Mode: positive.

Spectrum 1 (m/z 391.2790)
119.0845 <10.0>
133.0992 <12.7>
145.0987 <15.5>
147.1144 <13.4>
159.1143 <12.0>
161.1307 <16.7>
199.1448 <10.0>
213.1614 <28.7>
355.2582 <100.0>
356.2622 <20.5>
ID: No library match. Ranked ion formulas (unconfirmed): C19H39N2O6+ (95% of fragment height). Losses from the precursor: 2 H2O to 355.2582. It comes off at 5.2 min.

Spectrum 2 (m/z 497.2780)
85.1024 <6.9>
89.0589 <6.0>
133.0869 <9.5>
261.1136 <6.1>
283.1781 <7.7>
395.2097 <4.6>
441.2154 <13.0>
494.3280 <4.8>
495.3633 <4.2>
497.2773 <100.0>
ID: Ion formula probably C24H42NaO9+. This scan alone may not settle the call. It comes off at 7.7 min.

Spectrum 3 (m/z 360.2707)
85.0275 <100.0> "C4H5O2+"
86.0317 <7.7>
105.0322 <72.2> "C7H5O+"
144.1008 <18.5> "C7H14NO2+"
145.0485 <28.6> "C6H9O4+"
149.0587 <6.7> "C9H9O2+"
163.0746 <86.9> "C10H11O2+ (C9H27NO3 lost)"
193.1670 <6.7>
283.1867 <18.8> "C16H27O4+ (C3H11NO lost)"
360.2703 <88.4> "precursor"
ID: Ion C19H38NO5+, likely [M+H]+ of C19H37NO5; structure open. This scan alone may not settle the call. Estimated probability 0.84. It comes off at 5.0 min.

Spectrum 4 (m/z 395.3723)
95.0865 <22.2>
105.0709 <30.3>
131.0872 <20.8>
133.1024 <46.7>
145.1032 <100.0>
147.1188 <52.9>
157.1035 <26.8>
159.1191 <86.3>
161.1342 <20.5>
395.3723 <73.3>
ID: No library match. Formula: undetermined. Low-mass fragments fit 95.0865 C7H11+. It comes off at 7.8 min.

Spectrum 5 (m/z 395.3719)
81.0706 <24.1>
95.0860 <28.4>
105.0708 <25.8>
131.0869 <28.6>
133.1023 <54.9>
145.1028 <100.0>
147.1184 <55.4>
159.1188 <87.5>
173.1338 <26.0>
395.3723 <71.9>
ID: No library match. Formula: undetermined. Low-mass fragments fit 95.0860 C7H11+, 81.0706 C6H9+. It comes off at 7.9 min.

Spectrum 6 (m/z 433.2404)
97.1001 <19.2> "C7H13+"
107.0843 <8.1> "C8H11+"
125.0948 <44.4> "C8H13O+"
171.1005 <24.0> "C9H15O3+"
189.1110 <40.3> "C9H17O4+"
227.1261 <100.0> "C12H19O4+"
228.1299 <13.4>
245.1364 <52.0> "C12H21O5+ (C9H16O4 lost)"
397.2188 <14.2> "C21H33O7+ (2 H2O lost)"
415.2283 <18.6> "C21H35O8+ (H2O lost)"
ID: Ion formula probably C21H37O9+. It comes off at 4.9 min.

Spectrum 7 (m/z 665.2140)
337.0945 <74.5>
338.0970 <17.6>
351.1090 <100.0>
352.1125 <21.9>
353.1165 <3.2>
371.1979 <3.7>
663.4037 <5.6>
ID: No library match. Ranked ion formulas (unconfirmed): C25H37N4O17+ (95% of fragment height). It comes off at 6.4 min.

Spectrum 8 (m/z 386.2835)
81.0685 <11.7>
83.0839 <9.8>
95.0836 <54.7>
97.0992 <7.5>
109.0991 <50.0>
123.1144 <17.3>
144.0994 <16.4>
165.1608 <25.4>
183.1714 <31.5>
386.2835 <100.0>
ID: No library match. Formula: undetermined. Low-mass fragments fit 97.0992 C7H13+, 83.0839 C6H11+. It comes off at 5.4 min.

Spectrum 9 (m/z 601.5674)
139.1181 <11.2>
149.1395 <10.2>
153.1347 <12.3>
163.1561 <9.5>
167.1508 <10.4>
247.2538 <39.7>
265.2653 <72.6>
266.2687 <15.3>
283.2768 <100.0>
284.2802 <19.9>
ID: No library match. Formula: undetermined. Low-mass fragments fit 163.1561 C6H19N4O+, 149.1395 C5H17N4O+. It comes off at 7.2 min.

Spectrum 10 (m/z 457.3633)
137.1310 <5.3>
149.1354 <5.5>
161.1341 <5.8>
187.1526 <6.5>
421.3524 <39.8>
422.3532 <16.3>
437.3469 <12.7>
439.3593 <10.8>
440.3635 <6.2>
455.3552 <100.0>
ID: Ion formula probably C30H47O3+. The selected precursor is its M+2 isotope peak. Estimated probability 0.74. It comes off at 8.1 min.

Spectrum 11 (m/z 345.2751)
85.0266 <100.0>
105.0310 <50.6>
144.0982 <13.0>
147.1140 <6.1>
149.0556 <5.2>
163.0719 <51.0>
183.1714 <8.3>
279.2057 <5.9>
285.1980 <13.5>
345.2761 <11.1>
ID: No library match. Ranked ion formulas (unconfirmed): C18H37N2O4+ (68% of fragment height). It comes off at 5.7 min.

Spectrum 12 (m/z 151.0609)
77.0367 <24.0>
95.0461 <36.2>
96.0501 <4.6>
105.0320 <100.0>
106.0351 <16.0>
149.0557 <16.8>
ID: Ion C6H7N4O+, likely [M+H]+ of C6H6N4O; structure open. This scan alone may not settle the call. Estimated probability 0.84. It comes off at 6.1 min.

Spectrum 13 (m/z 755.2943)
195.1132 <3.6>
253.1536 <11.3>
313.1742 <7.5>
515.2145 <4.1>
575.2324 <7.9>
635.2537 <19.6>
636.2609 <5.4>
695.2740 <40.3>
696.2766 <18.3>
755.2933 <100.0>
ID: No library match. Formula: undetermined. Losses from the precursor: C2H4O2 to 695.2740, C6H12O6 to 575.2324. It comes off at 5.5 min.

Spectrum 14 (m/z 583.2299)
143.0836 <18.3>
201.1258 <28.3>
297.1190 <10.3> "C11H21O9+"
343.1472 <12.8> "C18H24NaO5+"
403.1689 <18.6> "C20H28NaO7+ (C6H12O6 lost)"
463.1883 <40.4> "C22H32NaO9+ (C4H8O4 lost)"
464.1939 <10.4>
523.2079 <72.9> "C24H36NaO11+ (C2H4O2 lost)"
524.2103 <16.8>
583.2291 <100.0> "precursor"
ID: Ion formula probably C26H40NaO13+. Estimated probability 0.58. It comes off at 5.1 min.

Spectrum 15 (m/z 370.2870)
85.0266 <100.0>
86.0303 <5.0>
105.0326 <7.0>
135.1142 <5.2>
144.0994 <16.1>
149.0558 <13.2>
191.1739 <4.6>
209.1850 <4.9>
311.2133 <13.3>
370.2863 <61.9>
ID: Ion formula probably C21H38NO4+. The selected precursor is its M+2 isotope peak. Estimated probability 0.53. It comes off at 6.0 min.

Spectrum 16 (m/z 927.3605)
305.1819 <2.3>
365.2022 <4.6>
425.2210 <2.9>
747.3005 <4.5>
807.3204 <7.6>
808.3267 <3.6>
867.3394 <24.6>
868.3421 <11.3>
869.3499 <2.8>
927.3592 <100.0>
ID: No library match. Formula: undetermined. Losses from the precursor: C2H4O2 to 867.3394, C6H12O6 to 747.3005. It comes off at 5.8 min.

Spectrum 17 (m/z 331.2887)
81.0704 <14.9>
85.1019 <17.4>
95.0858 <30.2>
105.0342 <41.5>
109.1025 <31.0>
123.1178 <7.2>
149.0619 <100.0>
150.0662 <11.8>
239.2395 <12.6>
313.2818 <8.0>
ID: Ion formula probably C19H39O4+. This scan alone may not settle the call. It comes off at 7.9 min.

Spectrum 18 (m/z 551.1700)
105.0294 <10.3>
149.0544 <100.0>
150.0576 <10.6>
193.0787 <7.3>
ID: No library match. Ranked ion formulas (unconfirmed): C25H31N2O10S+ (94% of fragment height). It comes off at 6.7 min.

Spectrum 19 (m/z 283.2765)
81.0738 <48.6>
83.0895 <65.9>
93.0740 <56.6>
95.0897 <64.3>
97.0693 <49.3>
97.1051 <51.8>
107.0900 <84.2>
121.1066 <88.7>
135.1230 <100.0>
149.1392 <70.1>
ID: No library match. Formula: undetermined. It comes off at 7.1 min.

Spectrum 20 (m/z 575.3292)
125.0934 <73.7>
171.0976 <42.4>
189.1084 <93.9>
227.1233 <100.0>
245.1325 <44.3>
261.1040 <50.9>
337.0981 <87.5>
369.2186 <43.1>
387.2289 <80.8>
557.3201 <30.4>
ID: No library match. Formula: undetermined. Losses from the precursor: H2O to 557.3201. It comes off at 5.7 min.

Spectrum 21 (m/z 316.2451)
85.0274 <100.0> "C4H5O2+"
105.0322 <29.8> "C7H5O+"
106.0358 <3.2>
144.1003 <11.9> "C7H14NO2+ (C10H20O2 lost)"
149.0584 <79.4> "C9H9O2+ (C8H25NO2 lost)"
150.0613 <7.8>
155.1423 <5.8> "C10H19O+ (C7H15NO3 lost)"
257.1721 <10.8> "C14H25O4+ (C3H9N lost)"
316.2455 <21.3> "precursor"
ID: Composition C17H34NO4+; not identified further. Likely class: Fatty Acyls. This scan alone may not settle the call. Estimated probability 0.92. It comes off at 5.0 min.

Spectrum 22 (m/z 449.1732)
125.0949 <5.4>
227.1248 <5.0>
241.1425 <3.7>
245.1360 <4.0>
259.1519 <4.2>
333.0924 <23.7> "C15H18NaO7+ (C6H12O2 lost)"
334.0975 <4.5>
429.2955 <3.5>
447.2337 <5.1>
449.1727 <100.0> "precursor"
ID: Ion formula probably C21H30NaO9+. This scan alone may not settle the call. Estimated probability 0.68. It comes off at 5.0 min.

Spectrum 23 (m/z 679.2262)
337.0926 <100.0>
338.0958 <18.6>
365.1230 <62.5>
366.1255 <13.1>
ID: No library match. Ranked ion formulas (unconfirmed): C32H39O16+ (100% of fragment height). It comes off at 6.6 min.

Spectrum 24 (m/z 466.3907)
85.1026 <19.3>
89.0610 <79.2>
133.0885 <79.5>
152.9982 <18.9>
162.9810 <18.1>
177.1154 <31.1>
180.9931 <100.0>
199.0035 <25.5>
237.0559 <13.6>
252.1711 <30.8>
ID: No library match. Formula: undetermined. Low-mass fragments fit 89.0610 C4H9O2+, 85.1026 C6H13+. Often a marker: 89.0610 (polyethylene glycol unit); isomers are possible. It comes off at 7.5 min.

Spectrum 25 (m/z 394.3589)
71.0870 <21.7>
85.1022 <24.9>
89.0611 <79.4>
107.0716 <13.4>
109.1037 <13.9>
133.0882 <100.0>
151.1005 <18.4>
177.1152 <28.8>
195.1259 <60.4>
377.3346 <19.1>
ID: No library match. Formula: undetermined. Low-mass fragments fit 89.0611 C4H9O2+, 85.1022 C6H13+, 71.0870 C5H11+. Often a marker: 89.0611 (polyethylene glycol unit); isomers are possible. It comes off at 7.5 min.

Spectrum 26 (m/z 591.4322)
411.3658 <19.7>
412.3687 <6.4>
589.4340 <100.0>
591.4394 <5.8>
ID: Ion formula probably C35H59O7+. This scan alone may not settle the call. Some main peaks are unassigned, so the spectrum may be mixed. It comes off at 8.1 min.

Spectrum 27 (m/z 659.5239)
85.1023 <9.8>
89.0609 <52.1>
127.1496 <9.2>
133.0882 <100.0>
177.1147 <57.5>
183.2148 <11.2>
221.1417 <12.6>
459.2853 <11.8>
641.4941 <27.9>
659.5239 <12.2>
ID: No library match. Formula: undetermined. Low-mass fragments fit 127.1496 C9H19+, 89.0609 C4H9O2+, 85.1023 C6H13+. Often a marker: 89.0609 (polyethylene glycol unit); isomers are possible. It comes off at 7.3 min.

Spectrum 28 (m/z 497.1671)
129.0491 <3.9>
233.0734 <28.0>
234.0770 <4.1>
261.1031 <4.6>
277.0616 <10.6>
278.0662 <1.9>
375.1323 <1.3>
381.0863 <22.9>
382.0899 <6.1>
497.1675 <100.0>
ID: Ion formula probably C21H30NaO12+. This spectrum alone may not be enough to confirm it. It comes off at 5.7 min.

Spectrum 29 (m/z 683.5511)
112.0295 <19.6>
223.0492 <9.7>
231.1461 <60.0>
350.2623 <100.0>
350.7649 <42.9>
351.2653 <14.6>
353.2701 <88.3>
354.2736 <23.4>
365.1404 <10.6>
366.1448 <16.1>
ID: Ion formula probably C38H76NaO8+. This scan alone may not settle the call. It comes off at 7.9 min.

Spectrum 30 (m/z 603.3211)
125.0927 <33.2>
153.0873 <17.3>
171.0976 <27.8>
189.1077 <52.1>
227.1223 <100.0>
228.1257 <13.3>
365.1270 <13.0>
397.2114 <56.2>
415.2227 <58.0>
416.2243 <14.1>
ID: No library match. Formula: undetermined. It comes off at 5.8 min.

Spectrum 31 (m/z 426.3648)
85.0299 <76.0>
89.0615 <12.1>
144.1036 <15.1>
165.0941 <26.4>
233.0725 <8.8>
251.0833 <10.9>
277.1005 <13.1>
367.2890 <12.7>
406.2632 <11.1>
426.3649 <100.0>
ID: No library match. Formula: undetermined. Losses from the precursor: C3H9N to 367.2890. Low-mass fragments fit 85.0299 C4H5O2+. It comes off at 7.4 min.

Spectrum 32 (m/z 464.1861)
105.0326 <13.7> "C7H5O+"
149.0222 <28.9> "C8H5O3+"
149.0581 <100.0> "C9H9O2+"
150.0603 <9.9>
193.0826 <7.9>
302.1836 <16.5>
330.1765 <7.6>
461.2086 <5.6>
461.2485 <8.5>
461.2977 <4.2>
ID: Ion C23H30NO9+, likely [M+NH4]+ of C23H26O9; structure open. Likely class: Benzene and substituted derivatives. This scan alone may not settle the call. Estimated probability 0.86. It comes off at 5.2 min.
Possible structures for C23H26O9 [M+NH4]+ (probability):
O=C(OCCOCCOC(=O)c1ccccc1C(=O)OCCOCCO)c1ccccc1 (in silico) (7%)
O=C(OCCOCCOCCOCCOC(=O)c1ccccc1C(=O)O)c1ccccc1 (in silico) (6%)
other (87%)

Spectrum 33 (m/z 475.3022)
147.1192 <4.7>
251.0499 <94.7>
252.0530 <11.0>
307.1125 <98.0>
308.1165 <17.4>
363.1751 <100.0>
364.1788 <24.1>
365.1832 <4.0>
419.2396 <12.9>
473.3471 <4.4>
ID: Ion C28H44O4P+, likely [M+H]+ of C28H43O4P; structure open. It comes off at 8.1 min.

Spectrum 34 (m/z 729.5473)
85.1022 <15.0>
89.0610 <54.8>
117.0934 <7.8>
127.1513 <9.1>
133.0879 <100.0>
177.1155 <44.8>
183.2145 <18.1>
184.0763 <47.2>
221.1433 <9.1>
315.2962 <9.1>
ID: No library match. Formula: undetermined. Low-mass fragments fit 89.0610 C4H9O2+, 85.1022 C6H13+. Often a marker: 89.0610 (polyethylene glycol unit); isomers are possible. It comes off at 7.4 min.

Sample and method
Organism: Homo sapiens
MS platform: maXis
Preparation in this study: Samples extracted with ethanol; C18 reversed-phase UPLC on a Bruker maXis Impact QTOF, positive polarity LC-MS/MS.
Clinical group: healthy late preterm infant
Method: C18 RP-UPLC maXis Impact positive mode
Material: feces
